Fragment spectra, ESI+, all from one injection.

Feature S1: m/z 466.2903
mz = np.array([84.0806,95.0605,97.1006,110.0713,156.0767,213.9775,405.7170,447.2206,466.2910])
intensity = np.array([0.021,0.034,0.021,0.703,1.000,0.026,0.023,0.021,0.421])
ion = ["","","","C5H8N3+","C6H10N3O2+","","","","C24H40N3O6+ (precursor)"]
-> Best ion formula, uncertain: C24H40N3O6+. Likely class: Carboxylic acids and derivatives. Elutes at 204 s.

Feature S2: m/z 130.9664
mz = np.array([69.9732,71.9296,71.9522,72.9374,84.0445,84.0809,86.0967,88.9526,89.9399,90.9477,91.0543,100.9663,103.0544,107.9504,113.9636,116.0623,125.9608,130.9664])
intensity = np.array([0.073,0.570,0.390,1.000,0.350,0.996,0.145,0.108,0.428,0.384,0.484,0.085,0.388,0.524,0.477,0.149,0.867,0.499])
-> Reads as inorganic or metal-containing ion. Elutes at 188 s.

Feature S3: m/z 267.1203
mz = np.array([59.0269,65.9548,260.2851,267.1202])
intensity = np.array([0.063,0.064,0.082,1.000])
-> Best ion formula, uncertain: C12H20NaO5+. This ion alone may not settle the call. Elutes at 199 s.

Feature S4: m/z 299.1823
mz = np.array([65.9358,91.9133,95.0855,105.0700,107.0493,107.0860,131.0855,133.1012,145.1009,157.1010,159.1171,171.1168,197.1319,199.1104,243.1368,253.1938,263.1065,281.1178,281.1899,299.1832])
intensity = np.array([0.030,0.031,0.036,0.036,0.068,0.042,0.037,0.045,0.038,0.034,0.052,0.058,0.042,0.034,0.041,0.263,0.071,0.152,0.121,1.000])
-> Small ions: 171.1168 C13H15+, 159.1171 C12H15+, 157.1010 C12H13+, 145.1009 C11H13+, 133.1012 C10H13+, 131.0855 C10H11+, 107.0860 C8H11+, 105.0700 C8H9+, 95.0855 C7H11+. Elutes at 197 s.

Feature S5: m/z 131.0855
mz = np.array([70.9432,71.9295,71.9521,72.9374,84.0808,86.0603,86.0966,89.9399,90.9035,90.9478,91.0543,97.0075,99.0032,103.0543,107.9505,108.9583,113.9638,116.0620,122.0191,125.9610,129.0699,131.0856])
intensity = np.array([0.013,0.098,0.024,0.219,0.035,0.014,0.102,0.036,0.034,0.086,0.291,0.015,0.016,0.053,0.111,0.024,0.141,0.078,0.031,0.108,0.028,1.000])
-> Mass differences fit C2H4 to 103.0543. Small ions: 129.0699 C10H9+, 103.0543 C8H7+, 91.0543 C7H7+. Elutes at 178 s.

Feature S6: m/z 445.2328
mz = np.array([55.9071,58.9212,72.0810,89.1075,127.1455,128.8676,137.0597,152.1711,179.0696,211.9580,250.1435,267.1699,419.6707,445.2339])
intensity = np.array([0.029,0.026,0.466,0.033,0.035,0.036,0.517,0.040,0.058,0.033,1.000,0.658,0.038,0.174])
ion = ["","","C4H10N+","","","","C8H9O2+","","C10H11O3+","","C14H20NO3+","C14H23N2O3+","","C24H33N2O6+ (precursor)"]
-> Tentatively JBIR-94, COc1cc(CCC(=O)NCCCCNC(=O)CCc2ccc(O)c(OC)c2)ccc1O (C24H32N2O6, [M+H]+). Likely class: Phenols. Elutes at 202 s.
Candidates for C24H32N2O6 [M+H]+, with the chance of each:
JBIR-94, COc1cc(CCC(=O)NCCCCNC(=O)CCc2ccc(O)c(OC)c2)ccc1O, p=69%
none of these, p=31%

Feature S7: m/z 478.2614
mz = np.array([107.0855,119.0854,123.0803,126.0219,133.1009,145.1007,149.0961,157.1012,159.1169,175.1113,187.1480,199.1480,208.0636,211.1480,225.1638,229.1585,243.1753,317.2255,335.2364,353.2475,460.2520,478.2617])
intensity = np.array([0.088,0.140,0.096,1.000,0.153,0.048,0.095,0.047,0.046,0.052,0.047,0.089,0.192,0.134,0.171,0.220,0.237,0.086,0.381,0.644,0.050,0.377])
ion = ["C8H11+","C9H11+","C8H11O+","C2H8NO3S+","C10H13+","C11H13+","C10H13O+","C12H13+","C12H15+","C12H15O+","C14H19+","C15H19+","C7H14NO4S+","C16H19+","C17H21+","C16H21O+","C17H23O+","C24H29+","C24H31O+","C24H33O2+","C26H38NO4S+ loss of H2O","C26H40NO5S+ (precursor)"]
-> Likely formula C26H43NO7S ([M+H-2H2O]+, ion C26H40NO5S+). Likely class: Steroids and steroid derivatives. Elutes at 204 s.
Candidates, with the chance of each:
CC(CCC(=O)NCCS(=O)(=O)O)C1CCC2C3C=CC4CC(=O)CCC4(C)C3CC(O)C12C as [M+H-H2O]+ (in silico), p=7%
CC(CCC(=O)NCCS(=O)(=O)O)C1CCC2=C3CCC4CC(=O)CCC4(C)C3C=CC21C as [M+H]+ (in silico), p=4%
none of these, p=89%

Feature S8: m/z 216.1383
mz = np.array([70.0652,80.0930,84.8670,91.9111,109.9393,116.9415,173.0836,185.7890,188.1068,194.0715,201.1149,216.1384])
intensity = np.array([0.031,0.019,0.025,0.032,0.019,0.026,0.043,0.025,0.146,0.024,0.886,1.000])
ion = ["","","","","","","","","C12H14NO+ loss of C2H4","","C13H15NO+•","C14H18NO+ (precursor)"]
-> Likely formula C14H17NO ([M+H]+, ion C14H18NO+). Elutes at 188 s.
Candidates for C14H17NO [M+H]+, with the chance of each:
6-methoxy-4a-methyl-1,2,3,4-tetrahydrocarbazole, COc1ccc2c(c1)C1(C)CCCCC1=N2, p=6%
7-methoxy-9-methyl-1,2,3,4-tetrahydrocarbazole, COc1ccc2c3c(n(C)c2c1)CCCC3, p=5%
8-methoxy-5-methyl-2,3,4,9-tetrahydro-1H-carbazole, COc1ccc(C)c2c3c([nH]c12)CCCC3, p=5%
COc1cc2c3c(c1)c(C)c(C)n3CCC2, p=4%
8-methoxy-9-methyl-1,2,3,4-tetrahydrocarbazole, COc1cccc2c3c(n(C)c12)CCCC3, p=4%
none of these, p=76%

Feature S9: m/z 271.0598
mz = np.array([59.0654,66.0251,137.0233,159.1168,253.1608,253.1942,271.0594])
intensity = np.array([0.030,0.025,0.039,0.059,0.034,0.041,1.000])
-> The ion is C15H11O5+. This scan alone may not settle the call. Elutes at 198 s.

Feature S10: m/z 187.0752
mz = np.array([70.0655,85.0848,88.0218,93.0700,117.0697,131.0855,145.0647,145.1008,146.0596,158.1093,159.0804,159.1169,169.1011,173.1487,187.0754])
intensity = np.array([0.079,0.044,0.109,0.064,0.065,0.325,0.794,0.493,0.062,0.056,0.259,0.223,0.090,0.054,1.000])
ion = ["","","","","C9H9+ loss of C3H2O2","C10H11+ loss of C2O2","C10H9O+ loss of C2H2O","","","","C11H11O+ loss of CO","","","","C12H11O2+ (precursor)"]
-> Best ion formula, uncertain: C12H11O2+. Elutes at 196 s.

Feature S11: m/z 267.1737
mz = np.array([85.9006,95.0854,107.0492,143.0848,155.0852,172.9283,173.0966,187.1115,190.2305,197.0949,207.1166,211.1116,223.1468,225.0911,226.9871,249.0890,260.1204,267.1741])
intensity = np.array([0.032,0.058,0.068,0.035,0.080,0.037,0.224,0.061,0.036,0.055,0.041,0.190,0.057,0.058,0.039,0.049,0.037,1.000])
ion = ["","C7H11+","C7H7O+","C11H11+","C12H11+","","C12H13O+ loss of C7H10","C13H15O+ loss of C6H8","","","C16H15+ loss of C3H8O","C15H15O+ loss of C4H8","","","","","","C19H23O+ (precursor)"]
-> Tentatively Methyltrienolone, CC1(O)CCC2C3CCC4=CC(=O)CCC4=C3C=CC21C or a related isomer (C19H24O2, [M+H-H2O]+). Likely class: Prenol lipids. Elutes at 196 s.
Candidates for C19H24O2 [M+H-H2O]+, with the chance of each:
Methyltrienolone, CC1(O)CCC2C3CCC4=CC(=O)CCC4=C3C=CC21C, p=46%
C=C1CCCC2(C)c3ccc(C(C)(C)O)cc3C(=O)CC12 (in silico), p=7%
none of these, p=47%

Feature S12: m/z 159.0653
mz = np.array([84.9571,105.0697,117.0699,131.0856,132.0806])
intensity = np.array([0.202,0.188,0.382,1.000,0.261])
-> Small ions: 105.0697 C8H9+. Elutes at 188 s.

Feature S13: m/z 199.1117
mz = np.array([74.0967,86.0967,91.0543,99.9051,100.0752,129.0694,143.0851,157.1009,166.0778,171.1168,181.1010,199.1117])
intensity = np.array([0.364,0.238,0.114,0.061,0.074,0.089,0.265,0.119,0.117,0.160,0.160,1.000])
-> Mass differences fit H2O to 181.1010, CO to 171.1168, C2H2O to 157.1009. Small ions: 171.1168 C13H15+, 157.1009 C12H13+, 143.0851 C11H11+, 129.0694 C10H9+, 91.0543 C7H7+, 74.0967 C4H12N+. Elutes at 194 s.

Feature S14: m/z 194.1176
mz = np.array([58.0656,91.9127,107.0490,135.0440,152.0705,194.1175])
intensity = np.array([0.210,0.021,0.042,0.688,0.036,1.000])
ion = ["C3H8N+","","C7H7O+ loss of C4H9NO","C8H7O2+ loss of C3H9N","C8H10NO2+ loss of C3H6","C11H16NO2+ (precursor)"]
-> Tentatively (4-carboxyphenyl)methyl-trimethylazanium, C[N+](C)(C)Cc1ccc(C(=O)O)cc1 (C11H16NO2, [M]+). Elutes at 187 s.
Candidates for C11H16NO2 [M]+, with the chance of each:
(4-carboxyphenyl)methyl-trimethylazanium, C[N+](C)(C)Cc1ccc(C(=O)O)cc1, p=58%
(3-carboxyphenyl)methyl-trimethylazanium, C[N+](C)(C)Cc1cccc(C(=O)O)c1, p=6%
none of these, p=36%

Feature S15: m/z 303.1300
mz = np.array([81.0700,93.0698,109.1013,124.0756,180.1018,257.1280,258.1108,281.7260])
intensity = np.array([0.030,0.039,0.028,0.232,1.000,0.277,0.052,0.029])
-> Small ions: 124.0756 C7H10NO+. Tentative formulas, best first: C11H19N4O6+, score 0.27. Elutes at 201 s.

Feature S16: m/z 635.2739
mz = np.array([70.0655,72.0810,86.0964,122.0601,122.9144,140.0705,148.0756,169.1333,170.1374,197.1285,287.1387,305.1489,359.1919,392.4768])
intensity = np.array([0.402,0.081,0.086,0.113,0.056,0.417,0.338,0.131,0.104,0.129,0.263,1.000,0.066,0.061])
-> Small ions: 140.0705 C7H10NO2+, 122.0601 C7H8NO+, 86.0964 C5H12N+, 72.0810 C4H10N+, 70.0655 C4H8N+. Tentative formulas, best first: C38H39N2O7+, score 0.12. Elutes at 184 s.

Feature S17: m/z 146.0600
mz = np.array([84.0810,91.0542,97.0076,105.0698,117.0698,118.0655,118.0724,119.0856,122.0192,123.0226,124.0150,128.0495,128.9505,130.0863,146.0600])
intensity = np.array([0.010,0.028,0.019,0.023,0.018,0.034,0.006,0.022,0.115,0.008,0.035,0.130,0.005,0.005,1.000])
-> The ion is C9H8NO+. Elutes at 191 s.

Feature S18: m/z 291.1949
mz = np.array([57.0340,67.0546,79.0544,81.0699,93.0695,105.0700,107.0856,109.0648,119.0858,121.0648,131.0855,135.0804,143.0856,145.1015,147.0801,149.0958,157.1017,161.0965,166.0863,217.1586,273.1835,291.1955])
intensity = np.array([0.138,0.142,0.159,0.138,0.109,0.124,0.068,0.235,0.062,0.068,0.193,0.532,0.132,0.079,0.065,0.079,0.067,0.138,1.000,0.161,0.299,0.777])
ion = ["C3H5O+","C5H7+","C6H7+","C6H9+","C7H9+","C8H9+","C8H11+","C7H9O+","C9H11+","C8H9O+","C10H11+","C9H11O+","C11H11+","C11H13+","C10H11O+","C10H13O+","C12H13+","C11H13O+","","C15H21O+ loss of C3H6O2","","C18H27O3+ (precursor)"]
-> The ion is C18H27O3+. Elutes at 182 s.

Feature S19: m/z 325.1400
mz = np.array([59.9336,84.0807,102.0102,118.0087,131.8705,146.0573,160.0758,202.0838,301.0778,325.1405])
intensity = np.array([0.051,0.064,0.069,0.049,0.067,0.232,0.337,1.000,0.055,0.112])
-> Small ions: 84.0807 C5H10N+. Tentative formulas, best first: C15H21N2O6+, score 0.09. Elutes at 193 s.

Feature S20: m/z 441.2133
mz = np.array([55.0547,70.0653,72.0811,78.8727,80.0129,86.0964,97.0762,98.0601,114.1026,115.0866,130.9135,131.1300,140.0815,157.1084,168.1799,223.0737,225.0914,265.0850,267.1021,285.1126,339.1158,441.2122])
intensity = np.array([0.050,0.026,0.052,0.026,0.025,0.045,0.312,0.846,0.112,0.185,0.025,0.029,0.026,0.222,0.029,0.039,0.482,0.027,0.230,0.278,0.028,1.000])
ion = ["C4H7+","","C4H10N+","","","C5H12N+","C5H9N2+","C5H8NO+","C5H12N3+","C5H11N2O+","","","","C6H13N4O+","","","C15H13O2+","","C17H15O3+","C17H17O4+","","C23H29N4O5+ (precursor)"]
-> Likely formula C23H28N4O5 ([M+H]+, ion C23H29N4O5+). Elutes at 182 s.
Candidates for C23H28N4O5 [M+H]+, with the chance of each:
N=C(N)NCCCCNC(=O)C1c2cc(CCC(=O)O)ccc2OC1c1ccc(O)cc1 (in silico), p=13%
N=C(N)NCCCCNC(=O)C1C(c2ccc(O)cc2)C(C(=O)O)C1c1ccc(O)cc1 (in silico), p=3%
none of these, p=84%

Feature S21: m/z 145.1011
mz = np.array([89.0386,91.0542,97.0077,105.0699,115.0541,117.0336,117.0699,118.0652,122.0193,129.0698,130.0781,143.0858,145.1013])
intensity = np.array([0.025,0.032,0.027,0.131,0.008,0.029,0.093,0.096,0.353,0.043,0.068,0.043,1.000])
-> The ion is C11H13+. Elutes at 178 s.

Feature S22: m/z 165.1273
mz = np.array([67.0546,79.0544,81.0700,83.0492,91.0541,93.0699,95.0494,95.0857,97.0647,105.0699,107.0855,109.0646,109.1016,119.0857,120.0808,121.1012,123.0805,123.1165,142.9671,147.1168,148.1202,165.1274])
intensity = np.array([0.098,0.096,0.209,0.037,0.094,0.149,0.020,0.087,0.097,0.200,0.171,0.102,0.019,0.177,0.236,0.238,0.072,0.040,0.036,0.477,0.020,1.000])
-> Mass differences fit H2O to 147.1168, C2H6O to 119.0857, C4H8 to 109.0646, C5H8 to 97.0647. Small ions: 147.1168 C11H15+, 123.1165 C9H15+, 123.0805 C8H11O+, 121.1012 C9H13+, 120.0808 C8H10N+, 119.0857 C9H11+, 107.0855 C8H11+, 105.0699 C8H9+, 97.0647 C6H9O+, 95.0857 C7H11+, 93.0699 C7H9+, 91.0541 C7H7+, 83.0492 C5H7O+, 81.0700 C6H9+, 79.0544 C6H7+, 67.0546 C5H7+. Elutes at 201 s.

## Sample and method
Source: Mus musculus
MS platform: Q Exactive
Study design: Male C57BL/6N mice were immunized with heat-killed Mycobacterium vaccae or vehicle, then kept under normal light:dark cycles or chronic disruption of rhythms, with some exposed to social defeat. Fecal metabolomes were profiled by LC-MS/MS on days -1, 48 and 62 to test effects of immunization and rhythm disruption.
Material: feces
Social defeat: SHC
Strain: C57BL/6N
Method: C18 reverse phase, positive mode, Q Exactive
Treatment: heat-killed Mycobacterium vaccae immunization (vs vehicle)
Time: day -1
Setting: chronic disruption of rhythms
Latitude and longitude as deposited: 40.10 N, 107.25 W
Title: ONR Primary - Stool
